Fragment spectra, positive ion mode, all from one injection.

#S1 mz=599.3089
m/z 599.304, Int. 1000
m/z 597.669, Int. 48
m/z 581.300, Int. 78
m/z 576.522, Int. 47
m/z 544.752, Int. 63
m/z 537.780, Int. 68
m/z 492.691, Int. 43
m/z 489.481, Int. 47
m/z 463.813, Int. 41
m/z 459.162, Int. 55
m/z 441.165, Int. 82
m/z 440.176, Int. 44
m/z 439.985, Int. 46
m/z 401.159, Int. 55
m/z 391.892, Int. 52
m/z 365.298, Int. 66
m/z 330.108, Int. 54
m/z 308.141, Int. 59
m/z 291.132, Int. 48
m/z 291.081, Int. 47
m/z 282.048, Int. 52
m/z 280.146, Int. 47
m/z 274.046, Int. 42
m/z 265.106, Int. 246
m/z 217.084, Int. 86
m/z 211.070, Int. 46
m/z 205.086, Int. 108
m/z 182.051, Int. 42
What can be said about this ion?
Tentative formulas, best first: C31H43N4O8+ (score 0.08, explains 73%). Precursor loses H2O to 581.300. Observed at 3.1 min.

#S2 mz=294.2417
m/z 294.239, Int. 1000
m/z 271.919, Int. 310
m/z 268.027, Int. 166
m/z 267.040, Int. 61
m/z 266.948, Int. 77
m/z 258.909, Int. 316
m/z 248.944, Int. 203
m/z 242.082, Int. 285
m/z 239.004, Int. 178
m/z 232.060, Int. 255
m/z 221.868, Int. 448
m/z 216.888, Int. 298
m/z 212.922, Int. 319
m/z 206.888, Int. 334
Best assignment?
Tentative composition C16H33NNaO2+. This ion alone may not settle the call. Some main peaks are unassigned, so the spectrum may be mixed. Observed at 4.9 min.

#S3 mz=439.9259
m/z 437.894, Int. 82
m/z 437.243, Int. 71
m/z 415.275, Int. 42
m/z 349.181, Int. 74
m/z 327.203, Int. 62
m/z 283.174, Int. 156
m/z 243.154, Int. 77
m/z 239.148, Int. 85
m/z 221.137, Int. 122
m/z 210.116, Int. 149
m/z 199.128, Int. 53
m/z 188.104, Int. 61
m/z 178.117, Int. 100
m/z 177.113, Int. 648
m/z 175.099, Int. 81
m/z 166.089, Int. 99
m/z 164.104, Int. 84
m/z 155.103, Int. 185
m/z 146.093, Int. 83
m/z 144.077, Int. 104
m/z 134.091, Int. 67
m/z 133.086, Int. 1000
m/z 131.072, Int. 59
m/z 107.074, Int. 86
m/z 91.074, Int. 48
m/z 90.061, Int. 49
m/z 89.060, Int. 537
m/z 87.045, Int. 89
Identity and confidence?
No annotation. Observed at 3.7 min.

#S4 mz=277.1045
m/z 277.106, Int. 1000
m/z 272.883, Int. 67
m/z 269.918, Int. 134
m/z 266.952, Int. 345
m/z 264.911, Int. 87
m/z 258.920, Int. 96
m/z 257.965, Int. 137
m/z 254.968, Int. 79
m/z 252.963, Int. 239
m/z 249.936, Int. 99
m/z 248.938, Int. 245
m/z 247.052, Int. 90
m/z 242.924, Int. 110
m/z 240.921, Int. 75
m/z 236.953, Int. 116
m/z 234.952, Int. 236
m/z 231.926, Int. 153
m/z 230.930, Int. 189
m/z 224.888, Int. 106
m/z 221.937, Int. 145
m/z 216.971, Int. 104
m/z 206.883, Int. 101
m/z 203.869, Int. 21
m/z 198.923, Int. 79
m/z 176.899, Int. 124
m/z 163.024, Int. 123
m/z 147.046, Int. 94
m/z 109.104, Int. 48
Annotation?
Tentative composition C10H22KO6+. This ion alone may not settle the call. Some main peaks are unassigned, so the spectrum may be mixed. Observed at 1.8 min.

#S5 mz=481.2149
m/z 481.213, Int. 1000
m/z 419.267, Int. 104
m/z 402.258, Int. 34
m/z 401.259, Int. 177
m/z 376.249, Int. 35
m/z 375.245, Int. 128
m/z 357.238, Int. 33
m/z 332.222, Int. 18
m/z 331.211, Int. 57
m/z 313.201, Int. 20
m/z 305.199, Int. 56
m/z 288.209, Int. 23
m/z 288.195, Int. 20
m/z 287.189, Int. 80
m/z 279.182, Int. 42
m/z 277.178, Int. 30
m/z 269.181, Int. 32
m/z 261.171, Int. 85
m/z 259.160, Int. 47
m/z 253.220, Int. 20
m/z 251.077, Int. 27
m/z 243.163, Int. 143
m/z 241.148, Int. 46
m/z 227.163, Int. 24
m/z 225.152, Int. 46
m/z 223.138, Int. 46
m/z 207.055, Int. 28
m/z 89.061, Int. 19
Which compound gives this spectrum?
Tentative formulas, best first: C27H33N2O4S+ (score 0.13, explains 89%). Precursor loses SO3 to 401.259. Observed at 6.2 min.

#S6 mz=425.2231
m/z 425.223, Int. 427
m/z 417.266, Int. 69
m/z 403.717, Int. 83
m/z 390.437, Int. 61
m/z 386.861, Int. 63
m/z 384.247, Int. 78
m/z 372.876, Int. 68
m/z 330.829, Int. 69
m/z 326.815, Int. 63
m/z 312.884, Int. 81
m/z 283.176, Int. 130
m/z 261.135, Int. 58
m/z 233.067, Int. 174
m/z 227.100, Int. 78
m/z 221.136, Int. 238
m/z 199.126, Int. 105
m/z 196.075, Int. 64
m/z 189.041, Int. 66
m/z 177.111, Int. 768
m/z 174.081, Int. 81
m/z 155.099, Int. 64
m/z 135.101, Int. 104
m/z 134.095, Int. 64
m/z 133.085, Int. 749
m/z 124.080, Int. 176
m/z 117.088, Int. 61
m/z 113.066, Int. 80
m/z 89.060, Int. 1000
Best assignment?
No confident match or formula. Observed at 3.3 min.

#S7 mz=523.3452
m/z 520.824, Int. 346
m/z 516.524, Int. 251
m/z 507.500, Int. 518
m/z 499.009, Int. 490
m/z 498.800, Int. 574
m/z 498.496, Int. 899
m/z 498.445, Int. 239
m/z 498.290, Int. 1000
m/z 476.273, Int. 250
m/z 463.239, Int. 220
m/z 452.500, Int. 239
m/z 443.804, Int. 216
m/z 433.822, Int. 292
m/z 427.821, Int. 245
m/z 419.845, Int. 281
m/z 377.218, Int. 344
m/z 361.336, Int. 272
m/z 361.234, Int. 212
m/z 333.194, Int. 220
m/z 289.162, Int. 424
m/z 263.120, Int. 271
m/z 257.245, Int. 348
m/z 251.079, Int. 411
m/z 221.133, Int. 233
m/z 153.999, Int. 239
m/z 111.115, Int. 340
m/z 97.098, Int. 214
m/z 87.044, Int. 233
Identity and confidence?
Not annotated. Observed at 6.5 min.

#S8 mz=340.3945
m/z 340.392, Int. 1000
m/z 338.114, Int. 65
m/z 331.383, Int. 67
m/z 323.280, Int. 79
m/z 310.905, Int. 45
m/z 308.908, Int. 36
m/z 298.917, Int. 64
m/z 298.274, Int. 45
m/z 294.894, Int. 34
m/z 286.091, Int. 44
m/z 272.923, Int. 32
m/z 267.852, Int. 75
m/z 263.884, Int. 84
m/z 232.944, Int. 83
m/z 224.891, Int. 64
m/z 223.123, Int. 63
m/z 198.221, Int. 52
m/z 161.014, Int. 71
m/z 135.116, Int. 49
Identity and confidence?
Tentative composition C23H50N+. This scan alone may not settle the call. Observed at 6.7 min.

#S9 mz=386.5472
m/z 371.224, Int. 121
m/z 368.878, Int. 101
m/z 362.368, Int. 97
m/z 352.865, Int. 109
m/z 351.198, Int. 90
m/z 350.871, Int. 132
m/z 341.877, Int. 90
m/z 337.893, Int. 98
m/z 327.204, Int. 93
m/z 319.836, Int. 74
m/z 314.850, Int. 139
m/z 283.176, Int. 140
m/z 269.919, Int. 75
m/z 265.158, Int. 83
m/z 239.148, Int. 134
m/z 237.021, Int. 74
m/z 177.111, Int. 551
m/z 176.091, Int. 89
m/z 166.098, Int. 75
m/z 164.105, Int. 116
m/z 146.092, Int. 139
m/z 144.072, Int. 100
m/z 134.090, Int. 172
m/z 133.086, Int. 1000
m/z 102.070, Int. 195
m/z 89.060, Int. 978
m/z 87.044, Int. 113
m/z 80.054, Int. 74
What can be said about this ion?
Unassigned. Observed at 3.6 min.

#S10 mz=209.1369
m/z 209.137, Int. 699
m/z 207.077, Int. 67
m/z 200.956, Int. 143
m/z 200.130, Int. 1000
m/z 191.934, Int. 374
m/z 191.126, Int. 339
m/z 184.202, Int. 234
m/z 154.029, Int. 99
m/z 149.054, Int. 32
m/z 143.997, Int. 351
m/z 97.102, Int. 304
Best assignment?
Precursor loses H2O to 191.126. Observed at 4.6 min.

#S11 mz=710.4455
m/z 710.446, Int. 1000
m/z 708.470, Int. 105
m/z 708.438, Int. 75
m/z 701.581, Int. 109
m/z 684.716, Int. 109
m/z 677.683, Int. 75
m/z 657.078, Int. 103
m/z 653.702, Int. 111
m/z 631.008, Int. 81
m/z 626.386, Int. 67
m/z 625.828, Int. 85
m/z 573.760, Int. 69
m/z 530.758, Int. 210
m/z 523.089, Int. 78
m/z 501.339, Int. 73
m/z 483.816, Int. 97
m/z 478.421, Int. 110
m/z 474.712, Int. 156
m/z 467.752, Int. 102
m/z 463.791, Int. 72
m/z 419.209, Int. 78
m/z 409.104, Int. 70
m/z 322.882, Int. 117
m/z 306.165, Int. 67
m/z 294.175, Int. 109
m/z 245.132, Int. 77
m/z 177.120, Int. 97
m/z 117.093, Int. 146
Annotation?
Tentative composition C31H68NO16+. This scan alone may not settle the call. Observed at 5.7 min.

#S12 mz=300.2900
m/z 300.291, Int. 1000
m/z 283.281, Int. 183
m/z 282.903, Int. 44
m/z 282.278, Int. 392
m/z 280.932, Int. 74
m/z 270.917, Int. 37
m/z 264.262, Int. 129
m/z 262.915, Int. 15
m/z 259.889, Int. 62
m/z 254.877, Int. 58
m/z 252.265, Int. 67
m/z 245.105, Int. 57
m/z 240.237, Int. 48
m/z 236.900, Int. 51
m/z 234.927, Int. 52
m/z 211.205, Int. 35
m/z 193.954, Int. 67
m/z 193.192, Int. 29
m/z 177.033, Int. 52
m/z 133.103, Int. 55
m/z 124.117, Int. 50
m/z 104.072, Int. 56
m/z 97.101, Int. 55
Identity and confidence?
Likely formula C18H37NO2 ([M+H]+, ion C18H38NO2+). Observed at 5.5 min.

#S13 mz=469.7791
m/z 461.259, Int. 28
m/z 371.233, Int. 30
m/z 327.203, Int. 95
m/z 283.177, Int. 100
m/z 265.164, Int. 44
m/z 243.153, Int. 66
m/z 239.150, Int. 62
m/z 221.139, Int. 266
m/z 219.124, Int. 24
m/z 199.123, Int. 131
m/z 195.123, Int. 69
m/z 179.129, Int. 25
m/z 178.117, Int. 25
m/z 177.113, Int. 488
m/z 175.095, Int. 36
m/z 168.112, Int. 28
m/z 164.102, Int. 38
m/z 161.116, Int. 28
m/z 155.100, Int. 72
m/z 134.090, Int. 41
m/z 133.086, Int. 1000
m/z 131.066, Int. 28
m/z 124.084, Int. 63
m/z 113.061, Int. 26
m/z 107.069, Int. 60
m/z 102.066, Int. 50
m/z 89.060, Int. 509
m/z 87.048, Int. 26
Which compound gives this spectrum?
Unassigned. Observed at 3.4 min.

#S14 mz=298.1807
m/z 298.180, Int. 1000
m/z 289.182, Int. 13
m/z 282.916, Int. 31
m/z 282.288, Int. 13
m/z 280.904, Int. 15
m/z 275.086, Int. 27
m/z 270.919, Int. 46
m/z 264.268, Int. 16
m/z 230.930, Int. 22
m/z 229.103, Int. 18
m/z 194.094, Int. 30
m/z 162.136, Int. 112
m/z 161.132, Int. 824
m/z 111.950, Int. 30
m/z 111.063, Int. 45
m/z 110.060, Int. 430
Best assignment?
[M+H]+ of C19H23NO2; best candidate, uncertain: ibuprofen piconol, CC(C)Cc1ccc(C(C)C(=O)OCc2ccccn2)cc1. Class: Prenol lipids. This scan alone may not settle the call. Estimated probability 0.61. Observed at 6.0 min.
Assigned peaks: 298.180 C19H24NO2+ (precursor) | 161.132 C12H17+ (loss of C7H7NO2) | 110.060 C6H8NO+ (loss of C13H16O)
Possible structures for C19H23NO2 [M+H]+ (probability): ibuprofen piconol, CC(C)Cc1ccc(C(C)C(=O)OCc2ccccn2)cc1 (0.61) | none of these (0.39)

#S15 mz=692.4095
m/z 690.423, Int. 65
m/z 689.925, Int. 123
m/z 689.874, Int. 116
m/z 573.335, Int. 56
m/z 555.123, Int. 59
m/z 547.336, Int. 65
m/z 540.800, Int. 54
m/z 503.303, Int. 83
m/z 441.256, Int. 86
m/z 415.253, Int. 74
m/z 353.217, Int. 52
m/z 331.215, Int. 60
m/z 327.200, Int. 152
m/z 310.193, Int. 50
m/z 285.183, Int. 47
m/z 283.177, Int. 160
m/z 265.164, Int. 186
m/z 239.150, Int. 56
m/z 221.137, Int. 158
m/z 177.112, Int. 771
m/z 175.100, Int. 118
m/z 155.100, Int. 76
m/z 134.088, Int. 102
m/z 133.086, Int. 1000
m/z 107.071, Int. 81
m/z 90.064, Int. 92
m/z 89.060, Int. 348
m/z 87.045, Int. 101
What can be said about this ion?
Tentative formulas, best first: C32H64NNaO11P+ (score 0.26, explains 80%); C30H62NO16+ (score 0.19, explains 77%). Observed at 3.7 min.

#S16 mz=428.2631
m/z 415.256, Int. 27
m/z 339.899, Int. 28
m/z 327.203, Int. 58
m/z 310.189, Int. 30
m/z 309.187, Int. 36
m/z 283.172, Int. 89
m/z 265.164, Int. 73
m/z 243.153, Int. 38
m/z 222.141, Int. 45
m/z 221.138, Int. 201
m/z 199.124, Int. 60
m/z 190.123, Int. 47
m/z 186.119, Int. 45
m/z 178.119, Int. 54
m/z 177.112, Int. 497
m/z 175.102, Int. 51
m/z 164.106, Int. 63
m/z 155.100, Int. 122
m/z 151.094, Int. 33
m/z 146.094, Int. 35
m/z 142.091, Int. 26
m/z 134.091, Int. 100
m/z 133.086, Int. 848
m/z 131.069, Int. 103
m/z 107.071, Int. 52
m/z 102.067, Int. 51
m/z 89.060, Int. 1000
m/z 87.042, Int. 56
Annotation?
No confident match or formula. Observed at 3.3 min.

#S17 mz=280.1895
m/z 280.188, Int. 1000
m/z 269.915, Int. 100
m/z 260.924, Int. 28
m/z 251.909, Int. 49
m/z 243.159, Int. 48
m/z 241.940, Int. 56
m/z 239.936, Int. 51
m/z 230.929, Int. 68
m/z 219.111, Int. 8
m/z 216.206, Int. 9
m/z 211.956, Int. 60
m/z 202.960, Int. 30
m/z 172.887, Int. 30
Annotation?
Tentative composition C14H27NNaO3+. This ion alone may not settle the call. Observed at 5.4 min.

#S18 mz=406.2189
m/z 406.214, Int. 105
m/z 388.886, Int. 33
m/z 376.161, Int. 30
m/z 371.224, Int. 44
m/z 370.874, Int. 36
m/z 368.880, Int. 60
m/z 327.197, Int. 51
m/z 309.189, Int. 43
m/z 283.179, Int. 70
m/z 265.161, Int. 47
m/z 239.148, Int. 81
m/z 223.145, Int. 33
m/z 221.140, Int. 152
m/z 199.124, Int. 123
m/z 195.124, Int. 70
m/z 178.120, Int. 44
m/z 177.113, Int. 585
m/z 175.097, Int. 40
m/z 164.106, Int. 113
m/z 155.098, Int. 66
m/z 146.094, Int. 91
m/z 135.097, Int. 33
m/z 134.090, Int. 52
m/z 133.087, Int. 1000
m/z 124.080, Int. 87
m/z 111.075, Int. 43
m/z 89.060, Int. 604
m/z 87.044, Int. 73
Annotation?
Unassigned. Observed at 3.2 min.

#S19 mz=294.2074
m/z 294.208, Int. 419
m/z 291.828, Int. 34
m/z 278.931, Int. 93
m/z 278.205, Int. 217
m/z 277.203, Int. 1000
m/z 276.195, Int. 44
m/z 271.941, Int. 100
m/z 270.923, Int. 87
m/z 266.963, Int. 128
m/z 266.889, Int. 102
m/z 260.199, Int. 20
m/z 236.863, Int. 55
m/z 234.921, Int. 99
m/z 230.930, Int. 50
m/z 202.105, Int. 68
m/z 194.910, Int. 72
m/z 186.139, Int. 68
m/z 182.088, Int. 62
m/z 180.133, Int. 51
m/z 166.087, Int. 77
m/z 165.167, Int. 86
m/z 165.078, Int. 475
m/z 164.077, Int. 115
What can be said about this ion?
Tentative composition C17H28NO3+. Estimated probability 0.81. Observed at 4.6 min.
Assigned peaks: 294.208 C17H28NO3+ (precursor) | 276.195 C17H26NO2+ (loss of H2O) | 166.087 C9H12NO2+ (loss of C8H16O)
Possible structures for C17H27NO3 [M+H]+ (probability): 2-[(E)-N-hydroxy-C-nonylcarbonimidoyl]-5-methoxyphenol, CCCCCCCCCC(=NO)c1ccc(OC)cc1O (0.15) | none of these (0.85)

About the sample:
Organism: Homo sapiens
Instrument: maXis
Study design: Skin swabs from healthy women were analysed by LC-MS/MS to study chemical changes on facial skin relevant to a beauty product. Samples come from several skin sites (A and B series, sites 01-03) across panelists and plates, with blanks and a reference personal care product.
Material: facial skin swab
Extract: ethanol-water 1:1
Clinical group: healthy
Method: C18 reverse phase, ESI positive, maXis
Data set: Shiseido skin samples
